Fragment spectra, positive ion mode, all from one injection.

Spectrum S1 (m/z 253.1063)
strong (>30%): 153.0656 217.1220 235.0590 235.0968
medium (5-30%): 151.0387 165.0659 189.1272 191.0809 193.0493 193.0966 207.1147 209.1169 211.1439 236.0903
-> Best ion formula, uncertain: C13H17O5+. It comes off at 160 s.

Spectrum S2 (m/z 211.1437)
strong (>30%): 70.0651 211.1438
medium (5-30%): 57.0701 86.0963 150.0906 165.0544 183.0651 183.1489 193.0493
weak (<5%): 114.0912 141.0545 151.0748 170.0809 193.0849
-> [M+H]+ of C11H18N2O2; a weak lead is Cyclo(proline-leucine), CC(C)CC1NC(=O)C2CCCN2C1=O or something close to it. It comes off at 161 s.
Candidates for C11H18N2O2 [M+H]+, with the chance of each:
Cyclo(proline-leucine), CC(C)CC1NC(=O)C2CCCN2C1=O: 40%
CC(C)CC1C(=O)NC2CCCN2C1=O: 6%
none of these: 54%
Annotated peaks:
211.1438 precursor
183.1489 C10H19N2O+ (CO lost)
151.0748 C9H11O2+ (C2H8N2 lost)
150.0906 C9H12NO+ (C2H7NO lost)
114.0912 C6H12NO+ (C5H7NO lost)
86.0963 C5H12N+ (C6H7NO2 lost)
70.0651 C4H8N+ (C7H11NO2 lost)
57.0701 C4H9+ (C7H10N2O2 lost)

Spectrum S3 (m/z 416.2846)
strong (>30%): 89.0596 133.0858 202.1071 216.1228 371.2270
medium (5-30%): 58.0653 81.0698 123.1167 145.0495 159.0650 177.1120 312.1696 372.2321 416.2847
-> Best ion formula, uncertain: C18H42NO9+. A better scan would help confirm this. It comes off at 160 s.
Annotated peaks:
416.2847 precursor
371.2270 C16H35O9+ (C2H7N lost)
216.1228 C10H18NO4+
202.1071 C9H16NO4+
177.1120 C8H17O4+
159.0650 C7H11O4+
145.0495 C6H9O4+
133.0858 C6H13O3+
123.1167 C9H15+
89.0596 C4H9O2+
81.0698 C6H9+

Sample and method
Organism or sample type: Alternaria
Acquired on: Q Exactive
Preparation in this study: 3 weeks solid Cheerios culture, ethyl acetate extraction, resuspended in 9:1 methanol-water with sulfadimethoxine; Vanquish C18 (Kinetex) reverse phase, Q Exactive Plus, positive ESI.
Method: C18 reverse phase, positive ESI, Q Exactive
Material: fungal culture extract
Time: 3 weeks
Extract: ethyl acetate
Study: Chemical and Genetic Fungal Diversity
